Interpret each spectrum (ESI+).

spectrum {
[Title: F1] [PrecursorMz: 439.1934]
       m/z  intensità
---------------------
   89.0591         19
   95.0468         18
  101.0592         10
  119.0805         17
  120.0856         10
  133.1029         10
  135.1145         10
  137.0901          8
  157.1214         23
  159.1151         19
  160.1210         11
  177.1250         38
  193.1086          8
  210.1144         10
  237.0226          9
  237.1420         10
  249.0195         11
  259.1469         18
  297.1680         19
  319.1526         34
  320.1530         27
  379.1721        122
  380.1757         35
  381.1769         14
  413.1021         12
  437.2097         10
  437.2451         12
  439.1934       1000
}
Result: Tentative composition C20H32NaO9+. Confidence 0.84. Elutes at 4.7 min.
Peak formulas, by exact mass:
89.0591: C4H9O2+
95.0468: C4H8NaO+
101.0592: C5H9O2+
157.1214: C9H17O2+
379.1721: C18H28NaO7+ (C2H4O2 lost)
439.1934: precursor

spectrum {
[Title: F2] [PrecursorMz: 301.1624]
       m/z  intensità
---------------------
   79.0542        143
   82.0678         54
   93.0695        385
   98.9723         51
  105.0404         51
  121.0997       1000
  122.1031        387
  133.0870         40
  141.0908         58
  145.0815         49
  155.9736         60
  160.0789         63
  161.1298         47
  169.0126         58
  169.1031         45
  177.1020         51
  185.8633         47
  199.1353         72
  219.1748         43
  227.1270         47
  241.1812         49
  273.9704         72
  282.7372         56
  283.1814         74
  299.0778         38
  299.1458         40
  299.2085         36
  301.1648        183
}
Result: Composition C15H25O6+; not identified further. A better scan would help confirm this. Elutes at 4.7 min.

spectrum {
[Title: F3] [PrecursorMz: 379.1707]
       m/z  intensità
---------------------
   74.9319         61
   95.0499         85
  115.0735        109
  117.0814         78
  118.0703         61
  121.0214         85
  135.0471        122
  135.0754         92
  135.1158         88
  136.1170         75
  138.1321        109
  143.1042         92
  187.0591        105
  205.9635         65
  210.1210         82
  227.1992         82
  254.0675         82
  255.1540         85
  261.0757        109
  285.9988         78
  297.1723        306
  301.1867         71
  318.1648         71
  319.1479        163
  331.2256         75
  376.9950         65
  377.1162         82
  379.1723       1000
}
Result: Tentative composition C18H28NaO7+. A better scan would help confirm this. Elutes at 4.6 min.

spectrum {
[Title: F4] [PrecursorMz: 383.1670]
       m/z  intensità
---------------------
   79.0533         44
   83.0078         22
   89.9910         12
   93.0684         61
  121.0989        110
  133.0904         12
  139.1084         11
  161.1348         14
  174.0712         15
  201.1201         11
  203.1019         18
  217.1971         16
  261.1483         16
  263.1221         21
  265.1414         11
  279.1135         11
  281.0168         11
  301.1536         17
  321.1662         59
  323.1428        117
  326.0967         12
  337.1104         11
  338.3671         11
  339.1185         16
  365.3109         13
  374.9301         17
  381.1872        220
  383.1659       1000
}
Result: Tentative composition C17H28NaO8+. A better scan would help confirm this. Elutes at 4.7 min.

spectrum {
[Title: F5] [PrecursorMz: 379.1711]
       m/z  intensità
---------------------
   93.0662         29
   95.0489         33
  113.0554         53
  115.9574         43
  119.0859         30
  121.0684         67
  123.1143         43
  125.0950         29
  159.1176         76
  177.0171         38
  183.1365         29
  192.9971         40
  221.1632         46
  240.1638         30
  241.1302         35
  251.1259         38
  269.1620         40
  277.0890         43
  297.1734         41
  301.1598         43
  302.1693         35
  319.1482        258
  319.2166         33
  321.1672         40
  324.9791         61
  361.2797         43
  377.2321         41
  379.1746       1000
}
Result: Tentative composition C18H28NaO7+. A better scan would help confirm this. Elutes at 4.7 min.

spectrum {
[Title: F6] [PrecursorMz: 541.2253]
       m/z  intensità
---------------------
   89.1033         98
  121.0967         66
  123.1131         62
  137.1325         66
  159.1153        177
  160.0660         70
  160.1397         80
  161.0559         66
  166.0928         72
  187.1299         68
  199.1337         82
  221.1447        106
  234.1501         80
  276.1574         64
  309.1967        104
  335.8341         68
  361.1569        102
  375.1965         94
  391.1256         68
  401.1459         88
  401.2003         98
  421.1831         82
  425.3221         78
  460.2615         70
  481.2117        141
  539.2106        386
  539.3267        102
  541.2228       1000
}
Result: Low-mass fragments fit 137.1325 C10H17+, 121.0967 C4H13N2O2+. No confident formula. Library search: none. Elutes at 4.7 min.

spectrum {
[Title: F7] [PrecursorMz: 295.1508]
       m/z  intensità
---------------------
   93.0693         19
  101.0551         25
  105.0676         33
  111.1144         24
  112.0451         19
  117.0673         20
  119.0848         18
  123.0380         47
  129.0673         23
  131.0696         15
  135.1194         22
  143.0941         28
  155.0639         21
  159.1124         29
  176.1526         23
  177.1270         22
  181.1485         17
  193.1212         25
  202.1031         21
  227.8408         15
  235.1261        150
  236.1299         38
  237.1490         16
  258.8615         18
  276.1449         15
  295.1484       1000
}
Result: Low-mass fragments fit 119.0848 C9H11+, 93.0693 C7H9+. No confident formula. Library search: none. Elutes at 4.7 min.

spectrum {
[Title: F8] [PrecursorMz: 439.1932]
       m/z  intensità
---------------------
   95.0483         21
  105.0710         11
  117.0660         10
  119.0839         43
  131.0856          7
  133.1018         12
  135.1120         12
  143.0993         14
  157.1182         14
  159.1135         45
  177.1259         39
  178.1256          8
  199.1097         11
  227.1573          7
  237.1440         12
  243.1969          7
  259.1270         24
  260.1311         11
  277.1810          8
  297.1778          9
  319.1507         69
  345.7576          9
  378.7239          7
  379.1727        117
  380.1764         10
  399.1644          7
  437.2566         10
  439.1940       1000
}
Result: Tentative composition C20H32NaO9+. A better scan would help confirm this. Confidence 0.81. Elutes at 4.7 min.
Peak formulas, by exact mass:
95.0483: C6H7O+
131.0856: C10H11+
133.1018: C10H13+
199.1097: C12H16NaO+
277.1810: C17H25O3+
319.1507: C16H24NaO5+
379.1727: C18H28NaO7+ (C2H4O2 lost)
439.1940: precursor

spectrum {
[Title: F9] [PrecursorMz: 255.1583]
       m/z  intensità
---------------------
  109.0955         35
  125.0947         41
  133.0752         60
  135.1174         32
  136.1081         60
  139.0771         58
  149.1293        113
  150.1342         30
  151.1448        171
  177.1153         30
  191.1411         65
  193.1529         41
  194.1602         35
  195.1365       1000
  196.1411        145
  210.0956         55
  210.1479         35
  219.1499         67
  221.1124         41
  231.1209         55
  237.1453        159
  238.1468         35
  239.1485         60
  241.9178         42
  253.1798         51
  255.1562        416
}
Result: Tentative composition C12H24NaO4+. A better scan would help confirm this. Confidence 0.88. Elutes at 4.6 min.
Peak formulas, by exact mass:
191.1411: C11H20NaO+ (CH2O2 + H2O lost)
195.1365: C12H19O2+ (H5NaO2 lost)
237.1453: C12H22NaO3+ (H2O lost)
255.1562: precursor

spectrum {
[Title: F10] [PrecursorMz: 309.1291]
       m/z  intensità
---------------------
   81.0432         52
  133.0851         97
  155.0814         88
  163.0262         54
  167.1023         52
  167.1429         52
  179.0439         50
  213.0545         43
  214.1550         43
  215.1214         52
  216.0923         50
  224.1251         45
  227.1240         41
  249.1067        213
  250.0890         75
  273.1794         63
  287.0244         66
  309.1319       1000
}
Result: Tentative composition C14H22NaO6+. A better scan would help confirm this. Elutes at 4.7 min.

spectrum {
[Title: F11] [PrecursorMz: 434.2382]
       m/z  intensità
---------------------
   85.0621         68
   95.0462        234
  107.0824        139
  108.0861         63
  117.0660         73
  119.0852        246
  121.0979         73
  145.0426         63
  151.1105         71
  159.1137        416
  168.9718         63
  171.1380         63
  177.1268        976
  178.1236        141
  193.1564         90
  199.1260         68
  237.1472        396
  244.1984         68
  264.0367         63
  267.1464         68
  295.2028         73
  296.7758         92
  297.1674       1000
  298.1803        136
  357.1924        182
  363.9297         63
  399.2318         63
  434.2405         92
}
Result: Ion C20H36NO9+, likely [M+NH4]+ of C20H32O9; structure open. Confidence 0.90. Elutes at 4.7 min.
Peak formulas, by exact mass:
119.0852: C9H11+
151.1105: C10H15O+
171.1380: C10H19O2+
177.1268: C12H17O+
237.1472: C14H21O3+
297.1674: C16H25O5+
298.1803: C19H24NO2+
434.2405: precursor

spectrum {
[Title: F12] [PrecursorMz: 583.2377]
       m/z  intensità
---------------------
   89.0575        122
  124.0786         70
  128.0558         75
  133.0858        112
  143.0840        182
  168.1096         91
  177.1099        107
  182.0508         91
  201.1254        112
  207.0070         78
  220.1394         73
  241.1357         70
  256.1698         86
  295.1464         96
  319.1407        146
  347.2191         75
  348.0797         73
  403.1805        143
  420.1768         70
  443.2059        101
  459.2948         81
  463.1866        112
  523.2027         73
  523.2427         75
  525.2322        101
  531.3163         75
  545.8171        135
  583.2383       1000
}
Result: Tentative composition C26H40NaO13+. A better scan would help confirm this. Elutes at 4.6 min.

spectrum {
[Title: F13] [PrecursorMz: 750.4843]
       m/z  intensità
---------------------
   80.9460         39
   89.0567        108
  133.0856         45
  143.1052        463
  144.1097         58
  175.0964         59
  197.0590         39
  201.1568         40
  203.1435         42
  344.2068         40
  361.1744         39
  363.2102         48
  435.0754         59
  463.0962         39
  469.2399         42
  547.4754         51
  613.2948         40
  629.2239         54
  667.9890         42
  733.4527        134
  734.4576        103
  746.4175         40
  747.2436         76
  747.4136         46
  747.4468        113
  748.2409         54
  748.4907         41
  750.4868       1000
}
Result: Tentative composition C34H72NO16+. A better scan would help confirm this. Elutes at 4.6 min.

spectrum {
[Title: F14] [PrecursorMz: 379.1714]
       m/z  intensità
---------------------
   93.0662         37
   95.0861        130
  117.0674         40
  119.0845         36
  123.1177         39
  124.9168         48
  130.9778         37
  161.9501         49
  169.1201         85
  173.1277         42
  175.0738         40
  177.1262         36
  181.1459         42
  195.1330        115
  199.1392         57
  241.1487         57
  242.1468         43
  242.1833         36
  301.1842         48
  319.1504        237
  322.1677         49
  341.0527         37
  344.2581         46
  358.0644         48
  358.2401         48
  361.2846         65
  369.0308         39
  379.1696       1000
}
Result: Composition C18H28NaO7+; not identified further. A better scan would help confirm this. Elutes at 4.7 min.

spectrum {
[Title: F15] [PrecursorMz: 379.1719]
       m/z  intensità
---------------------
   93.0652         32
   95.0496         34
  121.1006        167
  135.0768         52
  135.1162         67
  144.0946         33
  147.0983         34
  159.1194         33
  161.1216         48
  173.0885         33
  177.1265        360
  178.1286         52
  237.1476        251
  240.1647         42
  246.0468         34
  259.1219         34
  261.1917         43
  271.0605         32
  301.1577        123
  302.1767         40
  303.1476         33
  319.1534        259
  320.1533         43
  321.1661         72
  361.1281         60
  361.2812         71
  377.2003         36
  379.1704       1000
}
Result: Ion C18H28NaO7+, likely [M+Na]+ of C18H28O7; structure open. Likely class: Carboxylic acids and derivatives. A better scan would help confirm this. Confidence 0.92. Elutes at 4.7 min.
Peak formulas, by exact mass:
95.0496: C6H7O+
121.1006: C9H13+
135.0768: C7H12NaO+
135.1162: C10H15+
177.1265: C12H17O+
237.1476: C14H21O3+
319.1534: C18H23O5+ (H5NaO2 lost)
321.1661: C16H26NaO5+ (C2H2O2 lost)
379.1704: precursor

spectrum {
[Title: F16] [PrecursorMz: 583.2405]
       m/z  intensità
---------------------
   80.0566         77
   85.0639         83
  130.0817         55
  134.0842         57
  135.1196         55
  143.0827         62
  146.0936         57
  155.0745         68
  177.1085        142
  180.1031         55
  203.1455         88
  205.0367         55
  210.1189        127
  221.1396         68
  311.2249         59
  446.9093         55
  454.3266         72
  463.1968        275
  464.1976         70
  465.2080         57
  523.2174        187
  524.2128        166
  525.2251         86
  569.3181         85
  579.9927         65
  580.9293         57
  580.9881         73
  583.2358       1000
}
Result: Precursor loses C2H4O2 to 523.2174. No confident formula. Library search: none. Elutes at 4.7 min.

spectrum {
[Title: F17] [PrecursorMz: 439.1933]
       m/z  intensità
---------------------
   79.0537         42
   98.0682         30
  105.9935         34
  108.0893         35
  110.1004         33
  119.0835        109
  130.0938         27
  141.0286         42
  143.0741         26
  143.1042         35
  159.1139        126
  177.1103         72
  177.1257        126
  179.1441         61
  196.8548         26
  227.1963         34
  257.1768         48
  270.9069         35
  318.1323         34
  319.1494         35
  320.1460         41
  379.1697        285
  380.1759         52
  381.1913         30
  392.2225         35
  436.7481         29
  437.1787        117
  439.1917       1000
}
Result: Tentative composition C20H32NaO9+. A better scan would help confirm this. Confidence 0.81. Elutes at 4.7 min.
Peak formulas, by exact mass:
79.0537: C6H7+
177.1257: C10H18NaO+
318.1323: C14H22O8+•
319.1494: C16H24NaO5+
379.1697: C18H28NaO7+ (C2H4O2 lost)
381.1913: C20H29O7+ (H3NaO2 lost)
439.1917: precursor

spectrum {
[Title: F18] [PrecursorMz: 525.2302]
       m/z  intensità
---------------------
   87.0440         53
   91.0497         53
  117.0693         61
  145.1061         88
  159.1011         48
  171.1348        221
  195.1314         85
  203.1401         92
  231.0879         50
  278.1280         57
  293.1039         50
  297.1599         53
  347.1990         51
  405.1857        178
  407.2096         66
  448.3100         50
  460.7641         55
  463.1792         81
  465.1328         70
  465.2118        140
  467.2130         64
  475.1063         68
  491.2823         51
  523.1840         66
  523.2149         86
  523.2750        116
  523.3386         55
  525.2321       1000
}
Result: Tentative composition C24H38NaO11+. A better scan would help confirm this. Elutes at 4.7 min.

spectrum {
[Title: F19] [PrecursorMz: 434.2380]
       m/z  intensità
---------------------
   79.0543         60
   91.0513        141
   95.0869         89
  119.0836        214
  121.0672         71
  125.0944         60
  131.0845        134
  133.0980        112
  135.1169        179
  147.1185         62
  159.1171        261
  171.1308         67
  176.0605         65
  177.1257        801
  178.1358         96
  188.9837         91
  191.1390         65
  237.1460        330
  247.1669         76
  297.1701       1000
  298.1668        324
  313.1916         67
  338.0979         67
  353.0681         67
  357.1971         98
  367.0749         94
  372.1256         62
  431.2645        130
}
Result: Tentative composition C20H36NO9+. Elutes at 4.7 min.

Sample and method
Source: Homo sapiens
Acquired on: maXis impact HD
Material: stool (fecal swab)
Extract: 90% ethanol-water
Method: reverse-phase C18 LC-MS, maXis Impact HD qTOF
Project: American Gut Phase 1 - Metabolomics
Accession: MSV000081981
